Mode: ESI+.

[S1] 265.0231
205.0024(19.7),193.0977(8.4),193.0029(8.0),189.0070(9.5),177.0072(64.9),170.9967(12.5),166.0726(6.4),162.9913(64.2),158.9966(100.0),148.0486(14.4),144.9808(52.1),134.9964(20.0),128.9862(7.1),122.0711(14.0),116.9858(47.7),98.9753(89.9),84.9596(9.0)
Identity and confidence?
Probably not a sample metabolite as such: calcium adduct ion, CaC7H13O8+. Estimated probability 0.92. RT = 20 s

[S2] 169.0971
169.0972(27.4) = precursor,141.1022(4.5) = C7H13N2O+ (loss of CO),127.0948(5.9),126.0913(100.0) = C7H12NO+ (loss of HNCO),125.1072(2.7),124.0759(3.0),123.0812(2.0),123.0438(3.1),110.0598(2.6),109.0648(4.9) = C7H9O+ (loss of CH4N2O),98.0601(63.2) = C5H8NO+ (loss of C3H5NO),94.0830(1.9),89.1154(1.8),81.0698(2.3),70.0653(4.7) = C4H8N+ (loss of C4H5NO2),69.8909(1.9),69.0338(2.2),53.9859(1.8)
Best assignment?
[M+H]+ of C8H12N2O2; best candidate, uncertain: Hexamethylene diisocyanate, O=C=NCCCCCCN=C=O. Class: Organonitrogen compounds. Estimated probability 0.61. RT = 49 s.
Possible structures for C8H12N2O2 [M+H]+ (probability): 0.61 Hexamethylene diisocyanate, O=C=NCCCCCCN=C=O | 0.16 1-(3-isocyanatopropyl)pyrrolidin-2-one, O=C=NCCCN1CCCC1=O | 0.03 N-(3-isocyanatopropyl)-2-methylprop-2-enamide, C=C(C)C(=O)NCCCN=C=O | 0.20 something else

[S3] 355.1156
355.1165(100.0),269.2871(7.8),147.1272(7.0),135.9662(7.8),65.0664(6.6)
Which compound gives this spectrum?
Ion formula C18H20NaO6+; adduct and structure open. This ion alone may not settle the call. RT = 158 s

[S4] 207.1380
207.1375(45.8) = precursor,189.1276(34.2) = C13H17O+ (loss of H2O),171.1166(6.4) = C13H15+ (loss of 2 H2O),165.1271(8.3) = C11H17O+ (loss of C2H2O),163.0751(13.8) = C10H11O2+ (loss of C3H8),162.1366(7.8),161.1329(100.0) = C12H17+ (loss of CH2O2),161.0592(16.3),151.0753(11.3) = C9H11O2+ (loss of C4H8),149.0597(15.5) = C9H9O2+ (loss of C4H10),147.1169(19.4) = C11H15+ (loss of C2H4O2),147.0808(8.1) = C10H11O+ (loss of C3H8O),147.0439(13.1),137.0600(7.6) = C8H9O2+ (loss of C5H10),133.1013(17.2) = C10H13+ (loss of C3H6O2),121.1011(26.1) = C9H13+ (loss of C4H6O2),119.0856(63.7) = C9H11+ (loss of C4H8O2),107.0857(18.9) = C8H11+,105.0700(24.4) = C8H9+,95.0856(9.7) = C7H11+,93.0700(9.1) = C7H9+,84.9598(7.8),81.0699(6.4) = C6H9+
Which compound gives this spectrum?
Ion formula C13H19O2+; adduct and structure open. A better scan would help confirm this. Estimated probability 0.98. RT = 177 s

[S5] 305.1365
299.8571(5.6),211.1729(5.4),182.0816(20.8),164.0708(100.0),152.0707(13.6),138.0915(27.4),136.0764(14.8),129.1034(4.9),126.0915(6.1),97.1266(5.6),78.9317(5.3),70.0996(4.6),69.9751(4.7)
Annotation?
Fragments with one fitting formula: 152.0707 C8H10NO2+, 138.0915 C8H12NO+, 126.0915 C7H12NO+. RT = 185 s

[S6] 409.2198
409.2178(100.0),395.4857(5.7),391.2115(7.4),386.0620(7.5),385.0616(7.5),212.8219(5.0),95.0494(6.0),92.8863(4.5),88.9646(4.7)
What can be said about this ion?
Ion formula C20H34NaO7+; adduct and structure open. A better scan would help confirm this. RT = 190 s

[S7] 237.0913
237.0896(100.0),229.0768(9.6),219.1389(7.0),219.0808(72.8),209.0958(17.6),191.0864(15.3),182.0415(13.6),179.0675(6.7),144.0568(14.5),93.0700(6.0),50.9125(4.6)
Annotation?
Precursor loses H2O to 219.0808, CO to 209.0958, CH2O2 to 191.0864. Candidate ion formulas, none certain: C16H13O2+, score 0.95. The first would be C16H12O2 as [M+H]+. If C16H13O2+: fragment formulas: 219.0808 C16H11O+, 209.0958 C15H13O+, 191.0864 C15H11+. RT = 191 s

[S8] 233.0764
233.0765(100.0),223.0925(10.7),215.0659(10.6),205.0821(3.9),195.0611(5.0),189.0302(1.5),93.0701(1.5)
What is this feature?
Precursor loses H2O to 215.0659, CO to 205.0821. Fragments with one fitting formula: 93.0701 C7H9+. RT = 192 s

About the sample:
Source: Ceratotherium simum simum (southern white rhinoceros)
Mass spectrometer: Q Exactive
Preparation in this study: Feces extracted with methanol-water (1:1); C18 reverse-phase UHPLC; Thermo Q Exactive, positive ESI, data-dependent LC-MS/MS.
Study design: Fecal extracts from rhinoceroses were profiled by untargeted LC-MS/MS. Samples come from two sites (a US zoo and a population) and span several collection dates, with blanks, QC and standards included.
Health: healthy
Extract: methanol-water (1:1)
Material: feces
Method: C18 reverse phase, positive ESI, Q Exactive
Sex: female
Project: SD Zoo - Rhino fecal samples 2019
Keywords: Rhino, fecal
Repository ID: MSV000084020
